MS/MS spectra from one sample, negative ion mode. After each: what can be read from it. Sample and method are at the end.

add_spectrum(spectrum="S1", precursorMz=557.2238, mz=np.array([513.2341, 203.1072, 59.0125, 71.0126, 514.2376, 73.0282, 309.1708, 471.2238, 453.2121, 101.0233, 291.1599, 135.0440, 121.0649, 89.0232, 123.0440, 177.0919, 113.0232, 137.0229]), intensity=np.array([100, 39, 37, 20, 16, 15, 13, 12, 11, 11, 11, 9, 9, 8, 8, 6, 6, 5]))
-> Likely formula C26H38O13 ([M-H]-, ion C26H37O13-). CE 27.5.
Peaks: m/z 177.0919 C11H13O2-; m/z 203.1072 C13H15O2-; m/z 291.1599 C17H23O4-; m/z 309.1708 C17H25O5-; m/z 471.2238 C23H35O10-; m/z 513.2341 C25H37O11-
Possible structures for C26H38O13 [M-H]- (probability): 14% Glaucarubol 15-O-glucopyranoside, CC1=CC(O)C(O)C2(C)C1CC1OC(=O)C(OC3OC(CO)C(O)C(O)C3O)C3C(C)C(O)C4(O)OCC13C42; 4% Yadanziolide U, CC1=CC(=O)C(O)C2(C)C1CC1OC(=O)C(O)C3C(COC4OC(CO)C(O)C(O)C4O)C(O)C(O)C2C13C; 3% C=C1C=CC(OC2OC(COC3OCC(O)(CO)C3O)C(O)C(O)C2O)C2(C)CCC3C(OC(=O)C3(C)O)C12; 79% other

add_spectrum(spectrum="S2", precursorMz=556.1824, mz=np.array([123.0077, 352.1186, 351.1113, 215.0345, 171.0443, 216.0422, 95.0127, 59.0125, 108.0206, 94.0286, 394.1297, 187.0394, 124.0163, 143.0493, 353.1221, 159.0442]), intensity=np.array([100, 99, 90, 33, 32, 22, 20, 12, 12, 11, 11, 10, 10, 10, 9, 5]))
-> Losses from the precursor: C6H10O5 to 394.1297. By mass alone: 108.0206 C4H2N3O-. No confident formula. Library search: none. CE 27.5.

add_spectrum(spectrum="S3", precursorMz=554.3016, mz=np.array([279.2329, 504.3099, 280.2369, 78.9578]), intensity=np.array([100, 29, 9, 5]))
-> Likely the lipid LPC 18:2 (C26H50NO7P, [M+Cl]-). CE 27.5.
Peaks: m/z 279.2329 C18H31O2-

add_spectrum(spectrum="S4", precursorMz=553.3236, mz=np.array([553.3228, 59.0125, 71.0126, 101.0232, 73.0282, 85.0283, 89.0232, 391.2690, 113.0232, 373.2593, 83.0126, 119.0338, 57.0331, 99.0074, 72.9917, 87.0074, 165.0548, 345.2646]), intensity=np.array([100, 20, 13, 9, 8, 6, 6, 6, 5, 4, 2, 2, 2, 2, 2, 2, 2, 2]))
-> Formula candidates: C27H45N4O8- (score 0.29, explains 97%). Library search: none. CE 27.5.

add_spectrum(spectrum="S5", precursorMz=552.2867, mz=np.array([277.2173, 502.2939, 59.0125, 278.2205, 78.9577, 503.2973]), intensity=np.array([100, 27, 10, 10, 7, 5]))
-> Tentatively the lipid LPC 18:3 (C26H48NO7P, [M+Cl]-). CE 27.5.
Peaks: m/z 277.2173 C18H29O2-

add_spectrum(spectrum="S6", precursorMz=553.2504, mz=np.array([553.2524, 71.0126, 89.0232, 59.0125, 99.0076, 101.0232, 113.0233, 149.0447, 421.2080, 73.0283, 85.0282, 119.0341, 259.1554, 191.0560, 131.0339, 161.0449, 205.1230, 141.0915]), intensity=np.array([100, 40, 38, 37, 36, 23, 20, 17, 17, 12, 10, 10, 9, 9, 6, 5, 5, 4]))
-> Losses from the precursor: C5H8O4 to 421.2080. No confident formula. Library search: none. CE 27.5.

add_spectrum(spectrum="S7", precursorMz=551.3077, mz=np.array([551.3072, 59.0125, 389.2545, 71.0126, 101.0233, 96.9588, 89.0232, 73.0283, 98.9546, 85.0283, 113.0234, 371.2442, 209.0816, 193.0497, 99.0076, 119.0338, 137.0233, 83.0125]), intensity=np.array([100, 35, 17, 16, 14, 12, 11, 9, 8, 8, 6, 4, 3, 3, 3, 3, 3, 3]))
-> Losses from the precursor: C6H12O6 to 371.2442. No confident formula. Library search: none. CE 27.5.

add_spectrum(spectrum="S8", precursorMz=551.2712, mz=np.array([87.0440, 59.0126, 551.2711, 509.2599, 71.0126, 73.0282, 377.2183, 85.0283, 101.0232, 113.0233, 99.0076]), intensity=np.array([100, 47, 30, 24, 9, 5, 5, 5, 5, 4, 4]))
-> Likely formula C25H44O13 ([M-H]-, ion C25H43O13-). CE 27.5.

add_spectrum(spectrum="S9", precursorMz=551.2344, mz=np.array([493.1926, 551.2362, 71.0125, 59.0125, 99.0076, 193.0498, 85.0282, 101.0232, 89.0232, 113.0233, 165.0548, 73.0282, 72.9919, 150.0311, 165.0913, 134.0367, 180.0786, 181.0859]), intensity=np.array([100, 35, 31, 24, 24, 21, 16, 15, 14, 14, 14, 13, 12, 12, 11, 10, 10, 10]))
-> By mass alone: 150.0311 C6H4N3O2-. No confident formula. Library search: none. CE 27.5.

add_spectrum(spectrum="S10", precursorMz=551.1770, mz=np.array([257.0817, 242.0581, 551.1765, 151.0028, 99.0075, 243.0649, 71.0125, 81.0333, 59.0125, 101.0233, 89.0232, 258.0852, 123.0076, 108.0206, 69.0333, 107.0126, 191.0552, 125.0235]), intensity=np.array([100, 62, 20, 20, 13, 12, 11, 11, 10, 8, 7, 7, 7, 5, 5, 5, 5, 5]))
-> By mass alone: 108.0206 C4H2N3O-. Formula candidates: C21H28N8O8P- (score 0.08, explains 100%). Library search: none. CE 27.5.

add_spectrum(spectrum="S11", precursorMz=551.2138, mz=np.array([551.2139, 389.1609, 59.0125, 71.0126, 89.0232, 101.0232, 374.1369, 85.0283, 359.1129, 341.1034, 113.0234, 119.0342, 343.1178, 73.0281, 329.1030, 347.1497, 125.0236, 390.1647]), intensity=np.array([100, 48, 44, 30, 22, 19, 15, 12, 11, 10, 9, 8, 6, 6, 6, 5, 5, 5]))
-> Best ion formula, uncertain: C27H35O12-. The call may need more than this one scan. CE 27.5.

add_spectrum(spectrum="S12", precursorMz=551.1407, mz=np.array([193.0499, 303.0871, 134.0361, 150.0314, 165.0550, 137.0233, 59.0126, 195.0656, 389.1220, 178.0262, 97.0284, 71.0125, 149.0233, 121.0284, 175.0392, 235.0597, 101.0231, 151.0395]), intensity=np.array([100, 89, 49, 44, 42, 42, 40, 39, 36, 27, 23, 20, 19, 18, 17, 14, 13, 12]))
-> By mass alone: 150.0314 C6H4N3O2-. No confident formula. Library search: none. CE 27.5.

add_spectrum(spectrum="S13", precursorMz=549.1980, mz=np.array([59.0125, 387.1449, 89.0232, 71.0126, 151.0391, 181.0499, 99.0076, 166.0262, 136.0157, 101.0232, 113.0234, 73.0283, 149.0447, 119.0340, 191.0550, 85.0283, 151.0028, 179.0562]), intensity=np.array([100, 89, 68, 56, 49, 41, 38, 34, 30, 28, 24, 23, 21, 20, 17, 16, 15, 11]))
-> Losses from the precursor: C6H10O5 to 387.1449. By mass alone: 166.0262 C6H4N3O3-. No confident formula. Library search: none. CE 27.5.

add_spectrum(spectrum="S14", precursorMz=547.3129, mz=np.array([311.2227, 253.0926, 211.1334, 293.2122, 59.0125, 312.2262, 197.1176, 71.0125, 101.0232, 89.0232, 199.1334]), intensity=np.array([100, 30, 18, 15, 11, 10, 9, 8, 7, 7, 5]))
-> Likely formula C27H48O11 ([M-H]-, ion C27H47O11-). CE 27.5.
Peaks: m/z 199.1334 C11H19O3-; m/z 211.1334 C12H19O3-; m/z 253.0926 C9H17O8-; m/z 293.2122 C18H29O3-; m/z 311.2227 C18H31O4-

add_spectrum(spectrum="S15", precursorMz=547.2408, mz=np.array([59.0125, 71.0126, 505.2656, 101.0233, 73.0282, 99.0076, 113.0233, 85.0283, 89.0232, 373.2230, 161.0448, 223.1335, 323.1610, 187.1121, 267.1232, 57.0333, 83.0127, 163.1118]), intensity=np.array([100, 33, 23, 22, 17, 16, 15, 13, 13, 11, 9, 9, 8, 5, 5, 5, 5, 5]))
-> Formula candidates: C26H35N4O9- (score 0.24, explains 90%). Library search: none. CE 27.5.

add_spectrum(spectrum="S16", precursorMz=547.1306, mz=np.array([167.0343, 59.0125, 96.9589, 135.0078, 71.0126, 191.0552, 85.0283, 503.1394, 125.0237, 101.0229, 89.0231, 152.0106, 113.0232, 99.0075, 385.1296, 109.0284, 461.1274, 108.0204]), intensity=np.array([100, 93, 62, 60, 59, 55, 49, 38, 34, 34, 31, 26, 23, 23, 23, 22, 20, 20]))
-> Best ion formula, uncertain: C29H25Cl2N4O3-. CE 27.5.
Peaks: m/z 108.0204 C4H2N3O-; m/z 113.0232 C3H3N3O2-•

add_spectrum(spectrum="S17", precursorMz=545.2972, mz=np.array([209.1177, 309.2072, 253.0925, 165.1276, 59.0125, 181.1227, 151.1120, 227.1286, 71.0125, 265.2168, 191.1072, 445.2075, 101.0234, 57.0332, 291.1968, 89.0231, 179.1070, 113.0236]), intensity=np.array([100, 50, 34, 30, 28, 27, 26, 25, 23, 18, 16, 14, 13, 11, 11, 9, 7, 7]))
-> Likely formula C27H46O11 ([M-H]-, ion C27H45O11-). CE 27.5.

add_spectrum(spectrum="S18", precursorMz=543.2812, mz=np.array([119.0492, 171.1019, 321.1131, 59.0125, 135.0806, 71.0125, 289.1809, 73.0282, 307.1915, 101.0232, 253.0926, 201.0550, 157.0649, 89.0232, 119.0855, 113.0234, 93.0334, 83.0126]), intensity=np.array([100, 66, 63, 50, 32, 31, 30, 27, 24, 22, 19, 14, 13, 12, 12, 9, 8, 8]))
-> Best ion formula, uncertain: C27H43O11-. The call may need more than this one scan. CE 27.5.

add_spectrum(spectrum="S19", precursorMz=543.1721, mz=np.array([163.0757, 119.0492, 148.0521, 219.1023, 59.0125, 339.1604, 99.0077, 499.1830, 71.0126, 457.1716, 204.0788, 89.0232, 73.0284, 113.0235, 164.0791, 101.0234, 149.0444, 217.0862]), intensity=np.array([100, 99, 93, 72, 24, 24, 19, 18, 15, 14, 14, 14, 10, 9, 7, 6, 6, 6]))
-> Likely formula C24H32O14 ([M-H]-, ion C24H31O14-). CE 27.5.

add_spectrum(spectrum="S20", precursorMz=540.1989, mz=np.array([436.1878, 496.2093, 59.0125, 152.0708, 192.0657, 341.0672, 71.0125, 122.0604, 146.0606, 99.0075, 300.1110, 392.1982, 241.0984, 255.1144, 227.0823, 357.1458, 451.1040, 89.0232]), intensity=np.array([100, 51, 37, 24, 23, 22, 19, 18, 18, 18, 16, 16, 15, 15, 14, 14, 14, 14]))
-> Losses from the precursor: CO2 to 496.2093. No confident formula. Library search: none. CE 27.5.

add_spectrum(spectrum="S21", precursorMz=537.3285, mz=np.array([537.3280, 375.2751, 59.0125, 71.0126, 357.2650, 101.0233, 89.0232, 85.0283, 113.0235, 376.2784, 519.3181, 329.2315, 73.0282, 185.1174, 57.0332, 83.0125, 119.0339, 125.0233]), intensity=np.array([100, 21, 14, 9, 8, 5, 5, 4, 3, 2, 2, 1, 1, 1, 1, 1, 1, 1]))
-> Losses from the precursor: C6H12O6 to 357.2650. Formula candidates: C27H45N4O7- (score 0.12, explains 83%). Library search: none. CE 27.5.

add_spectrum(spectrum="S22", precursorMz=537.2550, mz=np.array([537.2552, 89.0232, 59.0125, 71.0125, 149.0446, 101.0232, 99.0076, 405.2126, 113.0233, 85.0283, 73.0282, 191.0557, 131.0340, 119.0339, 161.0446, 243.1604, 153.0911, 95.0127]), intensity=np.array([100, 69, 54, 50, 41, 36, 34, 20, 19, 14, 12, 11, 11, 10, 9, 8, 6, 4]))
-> Best ion formula, uncertain: C24H41O13-. The call may need more than this one scan. CE 27.5.

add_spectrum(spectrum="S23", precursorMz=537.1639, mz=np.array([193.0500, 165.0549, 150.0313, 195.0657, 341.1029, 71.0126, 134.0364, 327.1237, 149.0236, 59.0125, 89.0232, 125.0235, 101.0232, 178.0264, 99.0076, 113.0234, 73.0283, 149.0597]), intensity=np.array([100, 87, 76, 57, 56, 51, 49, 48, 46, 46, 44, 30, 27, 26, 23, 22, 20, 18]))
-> By mass alone: 150.0313 C6H4N3O2-. No confident formula. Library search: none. CE 27.5.

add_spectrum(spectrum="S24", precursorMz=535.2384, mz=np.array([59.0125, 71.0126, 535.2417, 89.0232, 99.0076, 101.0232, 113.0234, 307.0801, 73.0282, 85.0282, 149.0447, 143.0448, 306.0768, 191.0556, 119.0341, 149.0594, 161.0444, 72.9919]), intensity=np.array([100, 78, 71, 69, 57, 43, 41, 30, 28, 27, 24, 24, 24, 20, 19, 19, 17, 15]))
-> Formula candidates: C29H35N4O4S- (score 0.09, explains 85%). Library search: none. CE 27.5.

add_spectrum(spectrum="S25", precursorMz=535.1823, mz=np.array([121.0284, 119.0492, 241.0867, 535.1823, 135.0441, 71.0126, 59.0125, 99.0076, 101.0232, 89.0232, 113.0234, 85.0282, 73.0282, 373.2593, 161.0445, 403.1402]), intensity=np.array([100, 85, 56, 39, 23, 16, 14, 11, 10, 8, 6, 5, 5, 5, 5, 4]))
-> Likely formula C26H32O12 ([M-H]-, ion C26H31O12-). CE 27.5.

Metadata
Organism listed for the study: Artocarpus heterophyllus
MS platform: Q Exactive
Title: Reference metabolome of Artocarpus heterophyllus, several tissues, redundant spectra removed
